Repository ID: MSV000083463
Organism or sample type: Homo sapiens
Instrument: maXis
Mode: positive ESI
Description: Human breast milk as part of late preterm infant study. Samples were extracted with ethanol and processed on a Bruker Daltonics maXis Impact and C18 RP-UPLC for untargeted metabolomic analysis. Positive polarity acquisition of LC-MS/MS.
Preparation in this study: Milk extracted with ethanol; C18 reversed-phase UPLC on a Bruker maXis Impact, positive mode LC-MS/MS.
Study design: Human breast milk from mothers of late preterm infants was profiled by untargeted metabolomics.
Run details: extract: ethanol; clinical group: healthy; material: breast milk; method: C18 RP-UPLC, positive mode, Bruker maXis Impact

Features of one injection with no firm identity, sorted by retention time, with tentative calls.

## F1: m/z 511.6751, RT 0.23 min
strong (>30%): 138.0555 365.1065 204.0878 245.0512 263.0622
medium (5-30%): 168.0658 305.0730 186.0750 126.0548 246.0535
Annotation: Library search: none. No confident formula. Low-mass fragments fit 138.0555 C7H8NO2+.

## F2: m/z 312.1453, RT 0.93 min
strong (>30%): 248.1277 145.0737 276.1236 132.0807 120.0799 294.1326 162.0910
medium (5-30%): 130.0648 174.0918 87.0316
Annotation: Ion C15H22NO6+, likely [M+H]+ of C15H21NO6; structure open.
Annotated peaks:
m/z 276.1236 C15H18NO4+ loss of 2 H2O
m/z 174.0918 C11H12NO+
m/z 162.0910 C10H12NO+
m/z 132.0807 C9H10N+
m/z 130.0648 C9H8N+
Possible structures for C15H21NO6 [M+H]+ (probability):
CC1OC(O)(CNC(Cc2ccccc2)C(=O)O)C(O)C1O (in silico) 13%
not listed 87%

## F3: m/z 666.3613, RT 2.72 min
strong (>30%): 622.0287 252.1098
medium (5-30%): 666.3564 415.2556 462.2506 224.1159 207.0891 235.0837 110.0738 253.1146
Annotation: Ion formula probably C29H48N9O9+.

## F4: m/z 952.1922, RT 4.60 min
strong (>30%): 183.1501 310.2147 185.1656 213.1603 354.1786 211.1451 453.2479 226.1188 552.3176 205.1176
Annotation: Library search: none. No confident formula.

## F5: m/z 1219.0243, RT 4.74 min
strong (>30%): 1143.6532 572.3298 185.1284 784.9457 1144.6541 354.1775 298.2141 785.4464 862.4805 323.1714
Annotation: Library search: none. No confident formula.

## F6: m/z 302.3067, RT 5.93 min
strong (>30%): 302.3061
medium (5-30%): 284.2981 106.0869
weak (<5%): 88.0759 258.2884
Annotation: Ion formula C18H40NO2+; adduct and structure open.

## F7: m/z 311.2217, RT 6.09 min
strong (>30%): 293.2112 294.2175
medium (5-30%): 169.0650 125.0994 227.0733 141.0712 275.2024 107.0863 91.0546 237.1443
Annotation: Ion C18H31O4+, likely [M+H]+ of C18H30O4; structure open.
Annotated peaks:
m/z 293.2112 C18H29O3+ loss of H2O
m/z 275.2024 C18H27O2+ loss of 2 H2O
m/z 141.0712 C11H9+
m/z 107.0863 C8H11+
m/z 91.0546 C7H7+
